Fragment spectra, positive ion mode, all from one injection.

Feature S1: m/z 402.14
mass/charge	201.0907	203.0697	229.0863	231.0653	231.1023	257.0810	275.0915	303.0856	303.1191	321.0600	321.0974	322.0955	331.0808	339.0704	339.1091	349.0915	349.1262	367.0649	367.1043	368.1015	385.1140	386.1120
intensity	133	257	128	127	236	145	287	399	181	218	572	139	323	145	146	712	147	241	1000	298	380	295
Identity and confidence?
No confident match or formula. RT = 1.3 min

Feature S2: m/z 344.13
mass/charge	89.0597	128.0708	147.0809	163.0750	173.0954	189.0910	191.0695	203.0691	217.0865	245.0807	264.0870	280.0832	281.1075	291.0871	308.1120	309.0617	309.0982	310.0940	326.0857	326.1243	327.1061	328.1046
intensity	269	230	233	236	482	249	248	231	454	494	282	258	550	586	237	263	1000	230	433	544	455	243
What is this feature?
Fragments with one fitting formula: 128.0708 C6H10NO2+, 89.0597 C4H9O2+. Commonly read as 89.0597 (polyethylene glycol unit), though other structures fit. RT = 1.3 min

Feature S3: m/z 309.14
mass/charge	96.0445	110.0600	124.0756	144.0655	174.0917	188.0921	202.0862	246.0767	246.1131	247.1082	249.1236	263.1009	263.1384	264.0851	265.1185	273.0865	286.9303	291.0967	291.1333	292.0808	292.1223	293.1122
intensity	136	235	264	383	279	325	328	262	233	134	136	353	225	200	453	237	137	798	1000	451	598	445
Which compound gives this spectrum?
Likely calcium adduct ion: CaC12H29O4S+. RT = 1.4 min

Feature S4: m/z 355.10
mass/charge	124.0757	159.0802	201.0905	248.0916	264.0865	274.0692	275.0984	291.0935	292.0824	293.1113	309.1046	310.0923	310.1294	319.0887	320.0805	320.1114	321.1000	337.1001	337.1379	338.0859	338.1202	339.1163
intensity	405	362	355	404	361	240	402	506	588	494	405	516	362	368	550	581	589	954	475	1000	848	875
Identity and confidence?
Reads as metal adduct ion. RT = 1.4 min

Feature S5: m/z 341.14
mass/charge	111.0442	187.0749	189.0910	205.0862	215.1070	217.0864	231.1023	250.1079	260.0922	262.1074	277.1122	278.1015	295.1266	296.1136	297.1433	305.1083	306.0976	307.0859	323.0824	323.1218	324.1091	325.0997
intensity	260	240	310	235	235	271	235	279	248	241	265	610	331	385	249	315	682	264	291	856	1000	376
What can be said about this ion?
Fragments with one fitting formula: 111.0442 C6H7O2+. RT = 1.5 min

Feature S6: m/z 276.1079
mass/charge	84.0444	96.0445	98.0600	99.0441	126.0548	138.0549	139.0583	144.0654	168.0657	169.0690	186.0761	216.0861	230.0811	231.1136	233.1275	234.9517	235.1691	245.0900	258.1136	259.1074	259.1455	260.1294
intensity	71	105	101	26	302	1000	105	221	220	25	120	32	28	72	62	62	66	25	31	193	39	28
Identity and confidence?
Fragments with one fitting formula: 168.0657 C8H10NO3+, 144.0654 C6H10NO3+, 98.0600 C5H8NO+, 96.0445 C5H6NO+, 84.0444 C4H6NO+. RT = 1.5 min

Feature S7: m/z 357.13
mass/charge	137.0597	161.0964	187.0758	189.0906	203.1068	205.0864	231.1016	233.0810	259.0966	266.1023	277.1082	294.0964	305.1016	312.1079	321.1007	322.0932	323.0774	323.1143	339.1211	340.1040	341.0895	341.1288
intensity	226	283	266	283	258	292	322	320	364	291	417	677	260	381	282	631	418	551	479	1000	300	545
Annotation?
Likely calcium adduct ion: CaC12H26N2O6Na+. RT = 1.6 min

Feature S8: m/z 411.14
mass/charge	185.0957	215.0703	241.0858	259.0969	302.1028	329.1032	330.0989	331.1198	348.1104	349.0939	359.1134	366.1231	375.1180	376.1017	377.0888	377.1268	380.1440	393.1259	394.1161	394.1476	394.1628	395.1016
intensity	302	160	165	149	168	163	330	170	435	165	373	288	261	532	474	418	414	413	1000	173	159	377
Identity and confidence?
No annotation. RT = 1.7 min

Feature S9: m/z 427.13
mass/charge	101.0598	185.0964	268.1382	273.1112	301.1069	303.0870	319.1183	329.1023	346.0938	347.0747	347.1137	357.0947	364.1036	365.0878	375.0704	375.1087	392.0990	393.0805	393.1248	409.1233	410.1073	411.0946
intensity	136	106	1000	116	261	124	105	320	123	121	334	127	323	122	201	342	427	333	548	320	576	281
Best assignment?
Fragments with one fitting formula: 101.0598 C5H9O2+. RT = 1.8 min

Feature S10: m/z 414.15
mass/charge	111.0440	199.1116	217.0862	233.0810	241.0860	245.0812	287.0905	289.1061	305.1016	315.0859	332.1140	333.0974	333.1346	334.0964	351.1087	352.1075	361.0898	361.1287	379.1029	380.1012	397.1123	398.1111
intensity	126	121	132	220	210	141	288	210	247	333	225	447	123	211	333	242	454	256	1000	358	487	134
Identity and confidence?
Fragments with one fitting formula: 111.0440 C6H7O2+. RT = 1.8 min

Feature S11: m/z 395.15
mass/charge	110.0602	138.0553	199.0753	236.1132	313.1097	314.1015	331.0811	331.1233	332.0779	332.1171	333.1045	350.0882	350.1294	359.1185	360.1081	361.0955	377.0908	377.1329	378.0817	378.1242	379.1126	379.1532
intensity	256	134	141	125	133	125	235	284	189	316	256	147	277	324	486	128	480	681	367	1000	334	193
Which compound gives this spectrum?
Fragments with one fitting formula: 138.0553 C7H8NO2+, 110.0602 C6H8NO+. RT = 1.9 min

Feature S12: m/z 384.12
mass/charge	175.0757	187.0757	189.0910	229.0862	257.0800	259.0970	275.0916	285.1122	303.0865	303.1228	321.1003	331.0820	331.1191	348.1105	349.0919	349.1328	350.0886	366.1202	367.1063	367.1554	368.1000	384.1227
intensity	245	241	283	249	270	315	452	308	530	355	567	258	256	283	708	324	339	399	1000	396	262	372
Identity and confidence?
Not annotated. RT = 1.9 min

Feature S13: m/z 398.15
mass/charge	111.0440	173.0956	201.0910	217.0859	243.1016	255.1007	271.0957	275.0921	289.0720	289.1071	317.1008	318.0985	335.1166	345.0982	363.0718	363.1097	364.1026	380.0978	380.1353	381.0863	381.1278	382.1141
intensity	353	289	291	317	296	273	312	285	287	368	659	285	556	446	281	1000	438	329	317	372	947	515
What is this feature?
Unknown. RT = 1.9 min

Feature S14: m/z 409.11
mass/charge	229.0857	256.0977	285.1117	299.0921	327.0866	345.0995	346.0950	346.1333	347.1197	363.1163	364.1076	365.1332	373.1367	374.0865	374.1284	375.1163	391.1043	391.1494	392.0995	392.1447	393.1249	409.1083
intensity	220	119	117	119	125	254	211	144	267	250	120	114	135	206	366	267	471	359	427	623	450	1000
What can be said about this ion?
Unassigned. RT = 1.9 min

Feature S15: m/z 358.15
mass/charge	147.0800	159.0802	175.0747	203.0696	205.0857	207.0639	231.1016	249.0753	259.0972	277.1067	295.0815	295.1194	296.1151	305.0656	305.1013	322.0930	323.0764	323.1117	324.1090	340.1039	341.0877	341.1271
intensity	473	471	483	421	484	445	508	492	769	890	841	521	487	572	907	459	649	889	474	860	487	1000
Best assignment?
Unassigned. RT = 1.9 min

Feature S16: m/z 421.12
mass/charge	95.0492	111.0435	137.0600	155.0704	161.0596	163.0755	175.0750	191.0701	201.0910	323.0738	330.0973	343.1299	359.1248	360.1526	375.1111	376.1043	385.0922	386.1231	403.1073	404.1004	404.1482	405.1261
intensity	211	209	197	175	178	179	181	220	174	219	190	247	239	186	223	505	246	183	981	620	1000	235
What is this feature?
Fragments with one fitting formula: 155.0704 C8H11O3+, 95.0492 C6H7O+. RT = 1.9 min

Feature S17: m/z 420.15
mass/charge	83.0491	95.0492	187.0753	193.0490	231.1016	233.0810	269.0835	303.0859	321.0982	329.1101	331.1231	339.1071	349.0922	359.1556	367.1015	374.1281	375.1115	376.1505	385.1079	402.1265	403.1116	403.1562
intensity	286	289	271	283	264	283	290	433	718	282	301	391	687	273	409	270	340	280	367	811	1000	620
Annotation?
Fragments with one fitting formula: 95.0492 C6H7O+, 83.0491 C5H7O+. RT = 1.9 min

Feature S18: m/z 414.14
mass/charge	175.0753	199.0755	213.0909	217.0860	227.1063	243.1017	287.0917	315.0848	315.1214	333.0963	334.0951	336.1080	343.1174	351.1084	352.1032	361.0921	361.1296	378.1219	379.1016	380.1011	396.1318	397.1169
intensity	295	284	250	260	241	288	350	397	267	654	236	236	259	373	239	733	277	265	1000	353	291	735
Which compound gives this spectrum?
No annotation. RT = 1.9 min

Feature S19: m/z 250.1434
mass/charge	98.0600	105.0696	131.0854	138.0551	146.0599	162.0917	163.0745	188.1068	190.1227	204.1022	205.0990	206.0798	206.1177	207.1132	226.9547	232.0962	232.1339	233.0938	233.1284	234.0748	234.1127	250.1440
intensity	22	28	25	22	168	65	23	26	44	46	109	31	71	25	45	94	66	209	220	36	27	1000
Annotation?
Fragments with one fitting formula: 138.0551 C7H8NO2+, 131.0854 C10H11+, 105.0696 C8H9+, 98.0600 C5H8NO+. RT = 2.0 min

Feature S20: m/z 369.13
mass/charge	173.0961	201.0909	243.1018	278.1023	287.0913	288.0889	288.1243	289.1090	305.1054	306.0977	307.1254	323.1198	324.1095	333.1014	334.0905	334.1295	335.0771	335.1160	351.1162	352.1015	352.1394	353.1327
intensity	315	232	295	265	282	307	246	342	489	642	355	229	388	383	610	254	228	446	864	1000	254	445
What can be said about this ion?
Unassigned. RT = 2.0 min

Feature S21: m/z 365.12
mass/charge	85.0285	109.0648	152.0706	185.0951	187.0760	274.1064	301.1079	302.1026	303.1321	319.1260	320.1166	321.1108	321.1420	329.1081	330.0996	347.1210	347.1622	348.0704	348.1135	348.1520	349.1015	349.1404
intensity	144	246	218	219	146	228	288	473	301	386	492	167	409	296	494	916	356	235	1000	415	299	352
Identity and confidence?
Fragments with one fitting formula: 152.0706 C8H10NO2+, 109.0648 C7H9O+, 85.0285 C4H5O2+. RT = 2.1 min

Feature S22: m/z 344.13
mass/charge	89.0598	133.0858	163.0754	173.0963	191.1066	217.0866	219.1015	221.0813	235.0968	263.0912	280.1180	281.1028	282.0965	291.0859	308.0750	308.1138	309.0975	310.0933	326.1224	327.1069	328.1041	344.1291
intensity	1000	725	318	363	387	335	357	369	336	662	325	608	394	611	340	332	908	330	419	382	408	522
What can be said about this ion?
Fragments with one fitting formula: 89.0598 C4H9O2+. Commonly read as 89.0598 (polyethylene glycol unit), though other structures fit. RT = 2.1 min

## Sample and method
Source given for the study: environmental samples
Instrument: Q Exactive
Preparation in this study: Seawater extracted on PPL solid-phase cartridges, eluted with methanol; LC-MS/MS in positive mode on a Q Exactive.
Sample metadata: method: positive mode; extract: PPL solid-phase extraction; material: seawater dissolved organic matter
Project: Marine DOM Hawaii K-Bay Survey
Keywords: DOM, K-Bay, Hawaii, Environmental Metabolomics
